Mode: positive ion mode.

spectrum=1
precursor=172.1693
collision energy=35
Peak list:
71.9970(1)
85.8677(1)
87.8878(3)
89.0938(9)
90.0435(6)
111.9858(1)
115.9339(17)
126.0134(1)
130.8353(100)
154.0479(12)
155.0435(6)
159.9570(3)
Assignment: Ion formula probably C10H22NO+. Some main peaks are unassigned, so the spectrum may be mixed. The spectrum may be mixed. RT 41.4 min.

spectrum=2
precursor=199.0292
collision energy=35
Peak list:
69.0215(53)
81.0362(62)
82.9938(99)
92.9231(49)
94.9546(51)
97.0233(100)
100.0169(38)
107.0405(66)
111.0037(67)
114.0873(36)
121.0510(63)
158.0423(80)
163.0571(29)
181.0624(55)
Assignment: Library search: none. No confident formula. RT 44.8 min.

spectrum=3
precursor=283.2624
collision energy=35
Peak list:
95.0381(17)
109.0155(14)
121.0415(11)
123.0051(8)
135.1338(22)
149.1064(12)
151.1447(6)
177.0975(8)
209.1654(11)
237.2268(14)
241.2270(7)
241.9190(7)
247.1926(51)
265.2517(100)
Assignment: C18H35O2+; most likely C18H34O2 as [M+H]+. No structure assigned. Some main peaks are unassigned, so the spectrum may be mixed. RT 45.1 min.

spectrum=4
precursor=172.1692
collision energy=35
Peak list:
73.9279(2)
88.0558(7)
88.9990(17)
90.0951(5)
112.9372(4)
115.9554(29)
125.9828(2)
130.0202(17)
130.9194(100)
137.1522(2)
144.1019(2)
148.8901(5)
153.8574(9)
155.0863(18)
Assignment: Ion formula probably C10H22NO+. A better scan would help confirm this. Some main peaks are unassigned, so the spectrum may be mixed. The spectrum may be mixed. RT 45.1 min.

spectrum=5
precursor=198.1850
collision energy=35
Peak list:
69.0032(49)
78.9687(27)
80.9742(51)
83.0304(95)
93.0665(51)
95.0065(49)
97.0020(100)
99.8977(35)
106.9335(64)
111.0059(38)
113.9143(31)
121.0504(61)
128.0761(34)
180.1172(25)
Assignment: Ion formula probably C12H24NO+. Some main peaks are unassigned, so the spectrum may be mixed. RT 42.3 min.

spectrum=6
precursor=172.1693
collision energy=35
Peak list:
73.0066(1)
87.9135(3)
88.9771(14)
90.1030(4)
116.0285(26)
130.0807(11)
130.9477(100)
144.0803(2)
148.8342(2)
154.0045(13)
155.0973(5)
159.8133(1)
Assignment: Ion formula probably C10H22NO+. Some main peaks are unassigned, so the spectrum may be mixed. RT 44.2 min.

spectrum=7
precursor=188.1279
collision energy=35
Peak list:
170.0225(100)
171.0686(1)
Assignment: Ion formula probably C9H18NO3+. A better scan would help confirm this. Some main peaks are unassigned, so the spectrum may be mixed. RT 42.9 min.

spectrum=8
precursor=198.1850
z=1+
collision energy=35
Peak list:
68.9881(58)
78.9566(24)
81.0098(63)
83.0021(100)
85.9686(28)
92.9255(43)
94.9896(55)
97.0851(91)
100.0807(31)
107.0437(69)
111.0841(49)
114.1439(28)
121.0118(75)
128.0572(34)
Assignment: Ion formula probably C12H24NO+. Some main peaks are unassigned, so the spectrum may be mixed. RT 44.8 min.

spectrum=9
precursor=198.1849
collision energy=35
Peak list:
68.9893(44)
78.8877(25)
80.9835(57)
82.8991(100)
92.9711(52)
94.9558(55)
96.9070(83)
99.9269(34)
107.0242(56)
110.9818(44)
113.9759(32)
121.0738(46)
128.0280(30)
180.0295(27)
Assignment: Ion formula probably C12H24NO+. Some main peaks are unassigned, so the spectrum may be mixed. RT 43.5 min.

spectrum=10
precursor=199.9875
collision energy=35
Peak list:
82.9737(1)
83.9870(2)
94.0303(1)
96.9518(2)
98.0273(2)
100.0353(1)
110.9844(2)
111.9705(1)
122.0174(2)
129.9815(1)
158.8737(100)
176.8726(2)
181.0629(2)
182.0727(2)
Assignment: Reads as inorganic or metal-containing ion. A better scan would help confirm this. Confidence 0.78. The spectrum may be mixed. RT 42.7 min.

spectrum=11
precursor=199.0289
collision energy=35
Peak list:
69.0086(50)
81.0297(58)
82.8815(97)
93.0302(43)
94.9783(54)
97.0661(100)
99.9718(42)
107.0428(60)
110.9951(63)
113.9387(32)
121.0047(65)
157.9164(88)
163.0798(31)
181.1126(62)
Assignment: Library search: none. No confident formula. The spectrum may be mixed. RT 42.7 min.

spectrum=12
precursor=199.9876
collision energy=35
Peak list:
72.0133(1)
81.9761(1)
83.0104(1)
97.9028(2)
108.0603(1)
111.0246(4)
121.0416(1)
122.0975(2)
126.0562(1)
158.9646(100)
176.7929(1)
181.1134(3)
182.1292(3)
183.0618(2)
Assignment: Reads as inorganic or metal-containing ion. A better scan would help confirm this. Confidence 0.78. The spectrum may be mixed. RT 44.0 min.

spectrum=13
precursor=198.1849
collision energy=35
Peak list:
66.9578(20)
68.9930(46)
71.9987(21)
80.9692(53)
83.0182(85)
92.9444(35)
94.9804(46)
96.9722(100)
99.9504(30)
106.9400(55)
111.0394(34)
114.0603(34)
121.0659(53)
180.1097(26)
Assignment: Ion formula probably C12H24NO+. Some main peaks are unassigned, so the spectrum may be mixed. RT 45.2 min.

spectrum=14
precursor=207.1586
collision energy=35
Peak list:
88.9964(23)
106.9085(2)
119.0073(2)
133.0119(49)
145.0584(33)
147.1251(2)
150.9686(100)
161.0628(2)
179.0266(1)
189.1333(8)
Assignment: Ion formula probably C10H23O4+. A better scan would help confirm this. Some main peaks are unassigned, so the spectrum may be mixed. RT 44.1 min.

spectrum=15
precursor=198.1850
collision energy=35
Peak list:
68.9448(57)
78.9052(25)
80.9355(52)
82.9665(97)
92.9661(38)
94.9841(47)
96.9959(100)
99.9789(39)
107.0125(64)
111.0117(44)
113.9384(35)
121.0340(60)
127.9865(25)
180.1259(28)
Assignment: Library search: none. No confident formula. RT 43.9 min.

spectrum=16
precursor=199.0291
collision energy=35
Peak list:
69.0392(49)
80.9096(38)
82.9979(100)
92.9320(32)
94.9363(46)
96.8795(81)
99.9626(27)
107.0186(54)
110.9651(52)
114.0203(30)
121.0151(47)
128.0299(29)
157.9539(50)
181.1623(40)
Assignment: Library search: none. No confident formula. RT 44.2 min.

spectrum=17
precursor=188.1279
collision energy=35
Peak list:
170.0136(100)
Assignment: Ion formula probably C9H18NO3+. A better scan would help confirm this. Some main peaks are unassigned, so the spectrum may be mixed. The spectrum may be mixed. RT 43.0 min.

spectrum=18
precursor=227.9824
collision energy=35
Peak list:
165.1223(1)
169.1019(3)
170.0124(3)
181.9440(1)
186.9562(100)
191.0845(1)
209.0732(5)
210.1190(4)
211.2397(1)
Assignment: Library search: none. Tentative formulas, best first: C6H8Cl2NO4+ 0.13. RT 41.6 min.

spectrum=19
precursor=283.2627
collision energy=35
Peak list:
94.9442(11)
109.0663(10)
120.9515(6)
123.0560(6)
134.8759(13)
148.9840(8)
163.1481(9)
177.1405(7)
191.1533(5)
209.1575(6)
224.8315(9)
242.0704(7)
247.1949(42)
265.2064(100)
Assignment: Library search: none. No confident formula. RT 44.6 min.

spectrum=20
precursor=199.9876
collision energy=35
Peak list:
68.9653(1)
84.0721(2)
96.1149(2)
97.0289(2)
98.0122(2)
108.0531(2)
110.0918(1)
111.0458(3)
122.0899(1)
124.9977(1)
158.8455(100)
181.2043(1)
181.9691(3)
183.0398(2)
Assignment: Reads as inorganic or metal-containing ion. A better scan would help confirm this. Confidence 0.78. RT 43.1 min.

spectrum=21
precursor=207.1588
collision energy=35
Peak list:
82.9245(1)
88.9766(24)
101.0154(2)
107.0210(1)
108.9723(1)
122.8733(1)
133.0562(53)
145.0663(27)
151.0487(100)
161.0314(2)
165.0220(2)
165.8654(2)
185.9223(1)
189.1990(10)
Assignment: Ion formula probably C10H23O4+. A better scan would help confirm this. Some main peaks are unassigned, so the spectrum may be mixed. RT 42.2 min.

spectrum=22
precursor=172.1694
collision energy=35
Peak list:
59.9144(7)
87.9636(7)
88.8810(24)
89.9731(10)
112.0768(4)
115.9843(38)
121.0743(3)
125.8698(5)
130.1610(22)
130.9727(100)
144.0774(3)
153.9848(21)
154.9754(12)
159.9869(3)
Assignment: Ion formula probably C10H22NO+. A better scan would help confirm this. Some main peaks are unassigned, so the spectrum may be mixed. RT 41.9 min.

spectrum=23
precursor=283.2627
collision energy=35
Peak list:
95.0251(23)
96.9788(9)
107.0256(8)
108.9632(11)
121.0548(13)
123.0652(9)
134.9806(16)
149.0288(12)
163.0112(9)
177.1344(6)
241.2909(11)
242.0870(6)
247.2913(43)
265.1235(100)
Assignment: Ion formula probably C18H35O2+. Some main peaks are unassigned, so the spectrum may be mixed. RT 44.1 min.

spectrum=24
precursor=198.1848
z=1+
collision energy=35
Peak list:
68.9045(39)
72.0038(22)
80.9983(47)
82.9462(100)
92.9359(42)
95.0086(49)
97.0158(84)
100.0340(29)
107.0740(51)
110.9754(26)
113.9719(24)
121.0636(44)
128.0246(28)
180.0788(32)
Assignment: Ion formula probably C12H24NO+. Some main peaks are unassigned, so the spectrum may be mixed. RT 42.8 min.

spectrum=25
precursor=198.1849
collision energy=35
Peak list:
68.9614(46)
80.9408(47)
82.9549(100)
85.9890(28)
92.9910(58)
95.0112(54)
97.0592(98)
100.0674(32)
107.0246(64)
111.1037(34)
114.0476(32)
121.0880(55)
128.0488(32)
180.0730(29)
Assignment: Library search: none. No confident formula. RT 41.9 min.

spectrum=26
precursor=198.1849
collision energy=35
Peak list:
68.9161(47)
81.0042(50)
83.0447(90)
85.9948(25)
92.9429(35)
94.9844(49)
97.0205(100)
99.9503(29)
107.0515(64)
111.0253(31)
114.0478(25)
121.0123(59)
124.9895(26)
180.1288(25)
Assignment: Ion formula probably C12H24NO+. Some main peaks are unassigned, so the spectrum may be mixed. RT 43.1 min.

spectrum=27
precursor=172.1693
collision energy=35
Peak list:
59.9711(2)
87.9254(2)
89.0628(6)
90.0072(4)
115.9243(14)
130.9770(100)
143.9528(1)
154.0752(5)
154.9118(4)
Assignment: Ion formula probably C10H22NO+. Some main peaks are unassigned, so the spectrum may be mixed. RT 44.6 min.

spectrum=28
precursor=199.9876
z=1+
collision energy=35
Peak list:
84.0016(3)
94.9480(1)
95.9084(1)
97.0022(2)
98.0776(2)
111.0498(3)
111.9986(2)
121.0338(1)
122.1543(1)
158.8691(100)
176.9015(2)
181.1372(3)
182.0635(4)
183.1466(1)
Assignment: Reads as inorganic or metal-containing ion. A better scan would help confirm this. Confidence 0.78. RT 41.3 min.

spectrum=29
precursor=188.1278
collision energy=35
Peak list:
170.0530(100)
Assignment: Ion formula probably C9H18NO3+. A better scan would help confirm this. Some main peaks are unassigned, so the spectrum may be mixed. RT 43.0 min.

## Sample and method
Acquired on: LTQ-FT (Thermo Fisher Scientific)
Run details: a blank or control run
Dataset: LC-MS analysis of parsley
Repository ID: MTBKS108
